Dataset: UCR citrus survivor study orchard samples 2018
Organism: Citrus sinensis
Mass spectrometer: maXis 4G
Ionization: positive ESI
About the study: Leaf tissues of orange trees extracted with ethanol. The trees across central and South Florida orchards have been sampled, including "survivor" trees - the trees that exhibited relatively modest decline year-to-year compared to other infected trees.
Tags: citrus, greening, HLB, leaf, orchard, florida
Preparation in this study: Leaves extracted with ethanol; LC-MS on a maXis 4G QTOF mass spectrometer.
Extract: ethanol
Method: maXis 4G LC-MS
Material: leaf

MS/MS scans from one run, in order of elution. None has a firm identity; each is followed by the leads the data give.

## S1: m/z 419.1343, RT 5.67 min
- > 50 %: 389.086 [C19H17O9+ (C2H6 lost)] / 419.135 [C21H23O9+ precursor]
- 4–15 %: 303.049 [C15H11O7+] / 328.059 [C17H12O7+•] / 331.043 / 346.070 [C17H14O8+•] / 361.091 [C18H17O8+ (C3H6O lost)] / 371.079 / 390.089 / 404.112 [C20H20O9+•]
- ≤ 4 %: 165.055 [C9H9O3+] / 343.079 / 362.095 / 386.105
ID: [M+H]+ of C21H22O9; a weak lead is 7-Hydroxy-3,3',4',5,6,8-hexamethoxyflavone, COc1ccc(-c2oc3c(OC)c(O)c(OC)c(OC)c3c(=O)c2OC)cc1OC or something close to it. Class: Flavonoids.
Chance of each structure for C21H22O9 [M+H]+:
COc1ccc(-c2oc3c(OC)c(OC)c(OC)c(O)c3c(=O)c2OC)cc1OC: 0.30
Natsudaidain, COc1ccc(-c2oc3c(OC)c(OC)c(OC)c(OC)c3c(=O)c2O)cc1OC: 0.07
7-Hydroxy-3,3',4',5,6,8-hexamethoxyflavone, COc1ccc(-c2oc3c(OC)c(O)c(OC)c(OC)c3c(=O)c2OC)cc1OC: 0.05
Gardenin A, COc1cc(-c2cc(=O)c3c(O)c(OC)c(OC)c(OC)c3o2)cc(OC)c1OC: 0.03
not listed: 0.55

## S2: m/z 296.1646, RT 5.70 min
- > 50 %: 131.049 [C9H7O+] / 135.081 [C9H11O+] / 296.166 [C19H22NO2+ precursor]
- 4–15 %: 85.063 / 105.071 [C8H9+] / 107.084 / 132.055 / 135.117 [C10H15+] / 136.084 / 154.077 / 166.125 / 177.085 / 277.223 / 278.252
ID: Best ion formula, uncertain: C19H22NO2+. A better scan would help confirm this.

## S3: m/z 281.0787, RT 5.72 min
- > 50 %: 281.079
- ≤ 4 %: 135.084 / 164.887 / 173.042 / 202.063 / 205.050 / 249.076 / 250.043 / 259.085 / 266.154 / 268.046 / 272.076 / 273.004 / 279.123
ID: Best ion formula, uncertain: C15H14NaO4+. A better scan would help confirm this.

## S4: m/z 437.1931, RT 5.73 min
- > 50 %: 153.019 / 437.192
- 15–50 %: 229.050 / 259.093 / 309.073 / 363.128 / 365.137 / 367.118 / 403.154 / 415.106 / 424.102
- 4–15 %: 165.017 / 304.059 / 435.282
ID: Best ion formula, uncertain: C24H30NaO6+. A better scan would help confirm this.

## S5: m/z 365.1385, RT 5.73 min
- > 50 %: 153.018 [C7H5O4+] / 291.066 [C18H11O4+ (C4H10O lost)] / 365.141 [C22H21O5+ precursor]
- 15–50 %: 157.066 / 179.037 / 239.107 [C16H15O2+] / 259.099 / 309.082
- 4–15 %: 154.024 / 171.043 [C11H7O2+] / 183.044 [C12H7O2+] / 187.112 [C13H15O+] / 341.081 / 344.089
ID: Likely formula C22H20O5 ([M+H]+, ion C22H21O5+). Class: Flavonoids.
Chance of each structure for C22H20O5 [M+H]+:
Abyssinoflavanone vi, CC(C)=CCc1cc(C2CC(=O)c3c(O)cc(O)cc3O2)cc2ccoc12: 0.48
CC(C)=CCc1cc2occc2cc1C1CC(=O)c2c(O)cc(O)cc2O1 (in silico): 0.04
not listed: 0.48

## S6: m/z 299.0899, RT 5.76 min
- > 50 %: 121.066 [C8H9O+] / 149.060 [C9H9O2+] / 167.105 / 195.103 / 241.143
- 15–50 %: 107.085 [C8H11+] / 135.080 [C9H11O+] / 139.076 [C8H11O2+] / 163.075 [C10H11O2+] / 181.125 / 231.102 [C14H15O3+ (CHNaO2 lost)] / 242.149 / 269.140
- 4–15 %: 175.040 [C10H7O3+]
ID: Best ion formula, uncertain: C15H16NaO5+. A better scan would help confirm this.

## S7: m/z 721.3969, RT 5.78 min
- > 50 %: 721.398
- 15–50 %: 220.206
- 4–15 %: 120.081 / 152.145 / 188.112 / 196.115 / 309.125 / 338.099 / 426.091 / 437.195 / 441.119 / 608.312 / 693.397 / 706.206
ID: Fragments with one fitting formula: 120.081 C8H10N+.

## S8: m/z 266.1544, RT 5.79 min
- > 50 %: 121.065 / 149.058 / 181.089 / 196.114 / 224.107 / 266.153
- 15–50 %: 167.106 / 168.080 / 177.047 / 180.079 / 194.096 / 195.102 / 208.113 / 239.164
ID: Likely formula C18H19NO ([M+H]+, ion C18H20NO+).

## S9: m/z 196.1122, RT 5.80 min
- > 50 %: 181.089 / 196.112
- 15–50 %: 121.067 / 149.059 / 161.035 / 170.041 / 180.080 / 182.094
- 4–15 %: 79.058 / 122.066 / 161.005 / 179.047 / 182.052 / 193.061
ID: Best ion formula, uncertain: C14H14N+.

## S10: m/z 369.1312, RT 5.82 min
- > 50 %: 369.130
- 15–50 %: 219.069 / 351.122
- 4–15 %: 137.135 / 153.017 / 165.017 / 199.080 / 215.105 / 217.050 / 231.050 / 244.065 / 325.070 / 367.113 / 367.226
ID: Best ion formula, uncertain: C19H22NaO6+.

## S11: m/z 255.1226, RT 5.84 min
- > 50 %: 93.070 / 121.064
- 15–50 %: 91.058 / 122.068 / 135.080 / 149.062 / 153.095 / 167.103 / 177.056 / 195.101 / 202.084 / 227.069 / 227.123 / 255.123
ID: Composition C13H19O5+; not identified further. A better scan would help confirm this.

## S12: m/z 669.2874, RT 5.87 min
- > 50 %: 323.147 [C15H24NaO6+]
- 4–15 %: 324.151 / 369.133 [C21H21O6+] / 411.100
- ≤ 4 %: 219.064 / 325.154 / 327.159 / 338.112 / 345.237 / 370.129 / 403.118 / 412.106 / 439.189 / 441.111
ID: Best ion formula, uncertain: C34H46NaO12+.

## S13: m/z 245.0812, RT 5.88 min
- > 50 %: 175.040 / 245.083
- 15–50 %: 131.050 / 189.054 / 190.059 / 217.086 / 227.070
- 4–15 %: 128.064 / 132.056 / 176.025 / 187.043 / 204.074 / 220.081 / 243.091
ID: Mass differences fit H2O to 227.070, CO to 217.086.

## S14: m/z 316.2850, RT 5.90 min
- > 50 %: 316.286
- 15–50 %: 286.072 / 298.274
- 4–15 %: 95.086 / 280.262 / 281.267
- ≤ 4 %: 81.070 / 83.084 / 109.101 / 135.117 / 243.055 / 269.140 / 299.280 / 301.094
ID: Likely formula C18H37NO3 ([M+H]+, ion C18H38NO3+).

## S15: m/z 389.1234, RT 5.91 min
- > 50 %: 389.123 [C20H21O8+ precursor]
- 15–50 %: 331.081 [C17H15O7+ (C3H6O lost)] / 356.091
- 4–15 %: 273.038 / 313.071 [C17H13O6+ (C3H8O2 lost)] / 341.065 [C18H13O7+ (C2H8O lost)] / 349.140 / 359.077 [C18H15O8+ (C2H6 lost)] / 373.092 [C19H17O8+ (CH4 lost)]
- ≤ 4 %: 175.017 / 285.077 [C16H13O5+] / 301.034 [C15H9O7+ (C5H12O lost)] / 326.074 / 374.085
ID: [M+H]+ of C20H20O8; a weak lead is Artemetin, COc1ccc(-c2oc3cc(OC)c(OC)c(O)c3c(=O)c2OC)cc1OC or something close to it. Class: Flavonoids.
Chance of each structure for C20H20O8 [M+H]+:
Artemetin, COc1ccc(-c2oc3cc(OC)c(OC)c(O)c3c(=O)c2OC)cc1OC: 0.26
Myricetin 3,7,3',4',5'-O-Methylether, COc1cc(O)c2c(=O)c(OC)c(-c3cc(OC)c(OC)c(OC)c3)oc2c1: 0.04
not listed: 0.70

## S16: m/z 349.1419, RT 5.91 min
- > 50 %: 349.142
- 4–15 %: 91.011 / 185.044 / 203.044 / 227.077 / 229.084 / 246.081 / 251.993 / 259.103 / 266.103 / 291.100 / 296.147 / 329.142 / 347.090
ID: Composition C20H22NaO4+; not identified further. Another ion of the same compound would help confirm this.

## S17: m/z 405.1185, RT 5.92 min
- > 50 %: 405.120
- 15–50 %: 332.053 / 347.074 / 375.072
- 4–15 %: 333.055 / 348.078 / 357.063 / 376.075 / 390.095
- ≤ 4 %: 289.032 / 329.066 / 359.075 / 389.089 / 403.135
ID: [M+H]+ of C20H20O9; a weak lead is 5,7-Dihydroxy-3,6,8,3',4'-pentamethoxyflavone, COc1ccc(-c2oc3c(OC)c(O)c(OC)c(O)c3c(=O)c2OC)cc1OC or something close to it.

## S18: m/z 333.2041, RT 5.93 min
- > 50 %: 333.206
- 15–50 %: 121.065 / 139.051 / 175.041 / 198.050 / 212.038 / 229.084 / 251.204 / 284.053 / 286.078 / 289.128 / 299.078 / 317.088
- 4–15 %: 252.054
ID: Best ion formula, uncertain: C18H30NaO4+. A better scan would help confirm this.

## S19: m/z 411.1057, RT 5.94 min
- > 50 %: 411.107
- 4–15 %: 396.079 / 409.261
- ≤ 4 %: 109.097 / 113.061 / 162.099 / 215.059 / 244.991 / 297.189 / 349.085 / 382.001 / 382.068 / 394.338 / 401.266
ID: Best ion formula, uncertain: C20H20NaO8+.

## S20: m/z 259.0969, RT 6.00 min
- > 50 %: 259.097 [C15H15O4+ precursor]
- 15–50 %: 229.049 [C13H9O4+ (C2H6 lost)] / 243.101
- 4–15 %: 189.055 [C11H9O3+ (C4H6O lost)] / 201.055 [C12H9O3+ (C3H6O lost)] / 205.051 / 217.048 / 227.071 [C14H11O3+ (CH4O lost)] / 230.053
- ≤ 4 %: 159.043 / 203.070 [C12H11O3+ (C3H4O lost)] / 213.054 / 243.066 [C14H11O4+ (CH4 lost)] / 244.075
ID: Likely formula C15H14O4 ([M+H]+, ion C15H15O4+).
Chance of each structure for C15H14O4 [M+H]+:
Xanthoxyletin, COc1c2c(cc3oc(=O)ccc13)OC(C)(C)C=C2: 0.24
5-Methoxyseselin, COc1cc2c(c3oc(=O)ccc13)C=CC(C)(C)O2: 0.07
not listed: 0.69

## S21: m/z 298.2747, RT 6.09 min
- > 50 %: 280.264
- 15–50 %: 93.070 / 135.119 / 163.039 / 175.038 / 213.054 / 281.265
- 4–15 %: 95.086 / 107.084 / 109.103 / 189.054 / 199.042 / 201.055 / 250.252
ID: Composition C18H36NO2+; not identified further. Some main peaks are unassigned, so the spectrum may be mixed.

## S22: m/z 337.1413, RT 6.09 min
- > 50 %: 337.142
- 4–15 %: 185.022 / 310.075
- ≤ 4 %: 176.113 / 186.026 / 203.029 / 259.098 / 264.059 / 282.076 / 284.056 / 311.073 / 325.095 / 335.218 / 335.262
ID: Likely formula C19H22O4 ([M+Na]+, ion C19H22NaO4+).

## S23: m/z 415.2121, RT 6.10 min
- > 50 %: 119.086 [C9H11+]
- 15–50 %: 200.107 / 389.087
- 4–15 %: 98.971 / 109.102 [C8H13+] / 120.089 / 130.069 / 135.082 / 147.066 [C6H11O4+] / 229.086 [C14H13O3+] / 259.097 [C15H15O4+] / 323.060 / 346.069 / 375.070
ID: Likely formula C24H30O6 ([M+H]+, ion C24H31O6+).

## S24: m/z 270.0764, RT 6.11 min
- > 50 %: 270.076 [C15H12NO4+ precursor]
- 15–50 %: 255.052 [C14H9NO4+•]
- 4–15 %: 199.061 / 227.056 / 256.055
- ≤ 4 %: 115.056 / 149.062 / 170.059 / 171.068 / 181.124 / 209.116 / 214.089 / 228.064 / 242.081 [C14H12NO3+ (CO lost)]
ID: Best ion formula, uncertain: C15H12NO4+. A better scan would help confirm this.

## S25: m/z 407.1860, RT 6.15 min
- > 50 %: 179.034 [C9H7O4+] / 333.114 / 351.123 [C21H19O5+ (C4H8 lost)]
- 15–50 %: 153.019 [C7H5O4+] / 173.098 / 199.112 [C14H15O+] / 334.116 / 352.123 / 405.125 / 407.184 [C25H27O5+ precursor]
- 4–15 %: 229.160 / 241.073 / 315.105 / 318.090
ID: [M+H]+ of C25H26O5; a weak lead is Sigmoidin E, CC(C)=CCc1cc(C2CC(=O)c3c(O)cc(O)cc3O2)cc2c1OC(C)(C)C=C2 or something close to it.
Chance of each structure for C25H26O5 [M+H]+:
Sigmoidin E, CC(C)=CCc1cc(C2CC(=O)c3c(O)cc(O)cc3O2)cc2c1OC(C)(C)C=C2: 0.16
not listed: 0.84

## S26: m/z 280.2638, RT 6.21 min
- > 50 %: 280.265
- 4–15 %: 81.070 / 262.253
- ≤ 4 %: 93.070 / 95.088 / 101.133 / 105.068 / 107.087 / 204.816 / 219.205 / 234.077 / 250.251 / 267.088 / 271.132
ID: Tentatively the lipid FA 18:2 amide (C18H33NO, [M+H]+).

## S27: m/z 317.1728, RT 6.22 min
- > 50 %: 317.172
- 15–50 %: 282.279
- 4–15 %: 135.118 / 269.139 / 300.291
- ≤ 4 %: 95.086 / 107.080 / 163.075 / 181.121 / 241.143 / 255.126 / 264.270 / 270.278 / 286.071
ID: Best ion formula, uncertain: C17H26NaO4+.

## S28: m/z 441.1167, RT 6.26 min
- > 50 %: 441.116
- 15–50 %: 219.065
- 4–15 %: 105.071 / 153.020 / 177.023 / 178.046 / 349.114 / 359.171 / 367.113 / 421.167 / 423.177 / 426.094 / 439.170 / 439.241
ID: Best ion formula, uncertain: C21H22NaO9+. A better scan would help confirm this.

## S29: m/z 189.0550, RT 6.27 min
- > 50 %: 131.050 [C9H7O+ (C2H2O2 lost)] / 189.056 [C11H9O3+ precursor]
- 4–15 %: 103.054 [C8H7+ (C3H2O3 lost)] / 115.032 / 132.053 / 135.077 / 159.046 / 187.059
- ≤ 4 %: 94.982 / 109.063 / 119.081 / 157.022 / 158.040 / 187.042
ID: Composition C11H9O3+; not identified further. A better scan would help confirm this.
Chance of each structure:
benzo[f][1,3]benzodioxol-5-ol, Oc1cccc2cc3c(cc12)OCO3 as [M+H]+: 0.04
3-(1,3-benzodioxol-5-yl)-2-methylprop-2-enoic acid, CC(=Cc1ccc2c(c1)OCO2)C(=O)O as [M+H-H2O]+: 0.04
4-(1,3-benzodioxol-5-yl)but-3-yn-2-one, CC(=O)C#Cc1ccc2c(c1)OCO2 as [M+H]+: 0.04
not listed: 0.88
